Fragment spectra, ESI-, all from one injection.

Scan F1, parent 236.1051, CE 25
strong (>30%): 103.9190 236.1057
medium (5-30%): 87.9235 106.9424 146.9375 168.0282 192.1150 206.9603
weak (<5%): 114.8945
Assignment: Likely inorganic or metal-containing ion. The spectrum may be mixed. RT = 15.9 min

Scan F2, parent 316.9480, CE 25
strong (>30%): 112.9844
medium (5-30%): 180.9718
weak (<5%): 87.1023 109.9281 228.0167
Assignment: Likely inorganic or metal-containing ion. RT = 16.0 min

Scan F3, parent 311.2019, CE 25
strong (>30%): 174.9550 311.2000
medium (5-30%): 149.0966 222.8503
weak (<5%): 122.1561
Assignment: Ion C21H27O2-, likely [M-H]- of C21H28O2; structure open. RT = 15.9 min

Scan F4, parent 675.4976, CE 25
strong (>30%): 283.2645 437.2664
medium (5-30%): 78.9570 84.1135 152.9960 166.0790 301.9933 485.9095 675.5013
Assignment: Tentatively the lipid PA 34:0 (C37H73O8P, [M-H]-). RT = 16.0 min.
Annotated peaks: 675.5013 C37H72O8P- (precursor); 437.2664 C21H42O7P-; 283.2645 C18H35O2-; 166.0790 C13H10-•; 152.9960 C3H6O5P-

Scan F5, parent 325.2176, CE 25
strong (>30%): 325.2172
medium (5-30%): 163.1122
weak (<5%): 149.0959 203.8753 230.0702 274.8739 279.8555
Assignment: Ion formula probably C22H29O2-. RT = 15.9 min

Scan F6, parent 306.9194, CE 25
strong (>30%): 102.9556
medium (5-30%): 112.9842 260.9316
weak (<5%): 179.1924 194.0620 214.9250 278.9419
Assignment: Likely inorganic or metal-containing ion. RT = 16.0 min

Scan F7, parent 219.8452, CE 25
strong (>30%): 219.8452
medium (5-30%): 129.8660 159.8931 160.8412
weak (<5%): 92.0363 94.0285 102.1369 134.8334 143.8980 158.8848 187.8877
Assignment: Likely inorganic or metal-containing ion. RT = 16.0 min

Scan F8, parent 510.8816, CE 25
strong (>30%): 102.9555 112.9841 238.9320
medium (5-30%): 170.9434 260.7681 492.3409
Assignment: Likely inorganic or metal-containing ion. RT = 16.0 min

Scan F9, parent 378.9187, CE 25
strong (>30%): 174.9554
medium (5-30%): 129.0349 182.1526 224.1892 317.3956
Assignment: Likely inorganic or metal-containing ion. This scan alone may not settle the call. RT = 16.0 min

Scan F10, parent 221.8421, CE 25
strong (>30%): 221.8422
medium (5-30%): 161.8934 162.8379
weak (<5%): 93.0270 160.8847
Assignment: Likely inorganic or metal-containing ion. RT = 16.0 min

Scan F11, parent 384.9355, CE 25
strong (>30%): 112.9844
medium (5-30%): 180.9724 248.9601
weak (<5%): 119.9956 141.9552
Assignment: Likely salt cluster ion: C6O6F9Na2-. RT = 16.0 min

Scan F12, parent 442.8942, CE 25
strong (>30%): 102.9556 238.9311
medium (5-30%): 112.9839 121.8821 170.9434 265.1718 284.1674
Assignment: Likely inorganic or metal-containing ion. RT = 16.0 min

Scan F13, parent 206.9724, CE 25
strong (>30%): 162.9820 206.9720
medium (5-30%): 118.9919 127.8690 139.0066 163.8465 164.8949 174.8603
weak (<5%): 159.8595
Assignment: Likely inorganic or metal-containing ion. RT = 16.0 min

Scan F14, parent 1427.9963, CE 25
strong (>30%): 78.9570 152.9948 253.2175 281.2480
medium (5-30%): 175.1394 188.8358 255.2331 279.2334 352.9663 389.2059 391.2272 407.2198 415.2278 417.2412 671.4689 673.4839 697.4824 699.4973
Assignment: Tentatively the lipid CL 70:4 (C79H146O17P2, [M-H]-). This scan alone may not settle the call. RT = 15.9 min.
Annotated peaks: 417.2412 C21H38O6P-; 415.2278 C28H31O3-; 407.2198 C19H36O7P-; 391.2272 C26H31O3-; 281.2480 C18H33O2-; 279.2334 C18H31O2-; 255.2331 C16H31O2-; 253.2175 C16H29O2-

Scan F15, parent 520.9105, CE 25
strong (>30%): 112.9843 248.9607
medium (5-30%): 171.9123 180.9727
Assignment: Likely inorganic or metal-containing ion. RT = 16.0 min

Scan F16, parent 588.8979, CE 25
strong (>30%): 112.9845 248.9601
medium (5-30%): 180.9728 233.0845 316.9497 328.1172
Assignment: Likely inorganic or metal-containing ion. RT = 16.0 min

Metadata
Instrument: Thermo Q Exactive Orbitrap
Run details: run type: pooled QC; method: negative ion mode; sample source: Renal cancer cells (RCC4) Factor Value[Ion; material: Renal cancer cells (RCC4); chromatography: Reversed phase; ACQUITY UPLC CSH C18 (150 x 2.1mm,1.7um)
Project: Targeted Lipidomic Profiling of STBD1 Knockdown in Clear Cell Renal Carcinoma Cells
